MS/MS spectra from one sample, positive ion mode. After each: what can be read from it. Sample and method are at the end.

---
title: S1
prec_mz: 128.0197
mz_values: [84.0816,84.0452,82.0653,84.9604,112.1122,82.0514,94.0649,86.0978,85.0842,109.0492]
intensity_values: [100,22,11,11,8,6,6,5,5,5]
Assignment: Reads as inorganic or metal-containing ion. This scan alone may not settle the call. Retention 0.2 min.

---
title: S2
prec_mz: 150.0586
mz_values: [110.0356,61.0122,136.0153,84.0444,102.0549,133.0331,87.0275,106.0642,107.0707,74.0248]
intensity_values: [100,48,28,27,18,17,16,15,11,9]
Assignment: Ion formula C5H12NO2S+; adduct and structure open. This scan alone may not settle the call. Much of the strong signal is not assigned to this ion. Retention 0.3 min.

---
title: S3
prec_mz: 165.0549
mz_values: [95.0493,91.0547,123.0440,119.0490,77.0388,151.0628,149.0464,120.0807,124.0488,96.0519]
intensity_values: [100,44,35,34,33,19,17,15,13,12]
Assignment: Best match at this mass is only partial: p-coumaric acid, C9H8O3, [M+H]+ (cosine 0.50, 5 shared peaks). Candidate ion formulas, none certain: C9H9O3+ (54% of fragment height). Assuming C9H9O3+: main product ions: 119.0490 C8H7O+, 95.0493 C6H7O+, 91.0547 C7H7+, 77.0388 C6H5+. Mass differences fit CH2O2 to 119.0490, C2H2O3 to 91.0547. Retention 0.3 min.

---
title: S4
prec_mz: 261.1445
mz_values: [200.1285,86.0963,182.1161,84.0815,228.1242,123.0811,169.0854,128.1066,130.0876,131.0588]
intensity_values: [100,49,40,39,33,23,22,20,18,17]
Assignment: Ion C11H21N2O5+, likely [M+H]+ of C11H20N2O5; structure open. This scan alone may not settle the call. Retention 0.4 min.
Fragment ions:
200.1285 C10H18NO3+ (CH3NO2 lost)
182.1161 C10H16NO2+ (CH5NO3 lost)
169.0854 C9H13O3+ (C2H8N2O2 lost)
130.0876 C6H12NO2+ (C5H9NO3 lost)
128.1066 C7H14NO+ (C4H7NO4 lost)
86.0963 C5H12N+ (C6H9NO5 lost)
84.0815 C5H10N+ (C6H11NO5 lost)

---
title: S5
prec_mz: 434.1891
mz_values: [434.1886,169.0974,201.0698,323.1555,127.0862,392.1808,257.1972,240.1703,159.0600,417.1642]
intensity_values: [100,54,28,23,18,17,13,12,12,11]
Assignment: Ion C17H32N5O4S2+, likely [M+H]+ of C17H31N5O4S2; structure open. Likely class: Carboxylic acids and derivatives. Retention 0.4 min.
Fragment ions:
434.1886 precursor
417.1642 C17H29N4O4S2+ (NH3 lost)
392.1808 C15H30N5O3S2+ (C2H2O lost)
257.1972 C12H25N4O2+ (C5H7NO2S2 lost)
240.1703 C12H22N3O2+ (C5H10N2O2S2 lost)
169.0974 C8H13N2O2+
159.0600 C6H11N2OS+
127.0862 C6H11N2O+

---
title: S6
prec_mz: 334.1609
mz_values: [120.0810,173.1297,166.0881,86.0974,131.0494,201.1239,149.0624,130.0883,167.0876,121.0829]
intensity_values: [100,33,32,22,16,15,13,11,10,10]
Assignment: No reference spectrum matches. Candidate ion formulas, none certain: C13H24N3O7+ (75% of fragment height). By mass alone: 86.0974 C5H12N+. Retention 0.5 min.

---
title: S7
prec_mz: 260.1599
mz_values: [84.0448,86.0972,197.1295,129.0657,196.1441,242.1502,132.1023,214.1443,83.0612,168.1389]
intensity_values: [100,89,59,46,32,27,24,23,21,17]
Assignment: [M+H]+ of C11H21N3O4; a weak lead is Gln-Leu, CC(C)CC(NC(=O)C(N)CCC(N)=O)C(=O)O or something close to it. Likely class: Carboxylic acids and derivatives. Retention 0.6 min.
Fragment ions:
242.1502 C11H20N3O3+ (H2O lost)
197.1295 C10H17N2O2+ (CH5NO2 lost)
196.1441 C10H18N3O+ (CH2O2 + H2O lost)
168.1389 C10H18NO+ (CH4N2O3 lost)
132.1023 C6H14NO2+ (C5H8N2O2 lost)
129.0657 C5H9N2O2+ (C6H13NO2 lost)
86.0972 C5H12N+ (C6H10N2O4 lost)
84.0448 C4H6NO+ (C7H16N2O3 lost)
83.0612 C4H7N2+ (C7H15NO4 lost)
Structure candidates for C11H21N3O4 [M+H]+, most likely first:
Gln-Leu, CC(C)CC(NC(=O)C(N)CCC(N)=O)C(=O)O (51%)
Gln-Ile, CCC(C)C(NC(=O)C(N)CCC(N)=O)C(=O)O (5%)
other (44%)

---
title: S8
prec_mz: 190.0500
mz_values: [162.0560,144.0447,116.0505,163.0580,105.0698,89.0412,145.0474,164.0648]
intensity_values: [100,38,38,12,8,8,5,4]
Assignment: Likely Kynurenic acid, O=C(O)c1cc(=O)c2ccccc2[nH]1 (C10H7NO3, [M+H]+). Likely class: Quinolines and derivatives. Retention 1.4 min.
Fragment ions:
162.0560 C9H8NO2+ (CO lost)
144.0447 C9H6NO+ (CH2O2 lost)
116.0505 C8H6N+ (C2H2O3 lost)
Structure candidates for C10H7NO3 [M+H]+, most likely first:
Kynurenic acid, O=C(O)c1cc(=O)c2ccccc2[nH]1 (79%)
8-hydroxy-2-quinolinecarboxylic acid, O=C(O)c1ccc2cccc(O)c2n1 (5%)
other (16%)

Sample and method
Organism: Homo sapiens
MS platform: maXis
Method: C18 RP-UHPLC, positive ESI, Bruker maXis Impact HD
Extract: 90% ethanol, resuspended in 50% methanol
Material: feces (swab extract)
Data set: feeding study
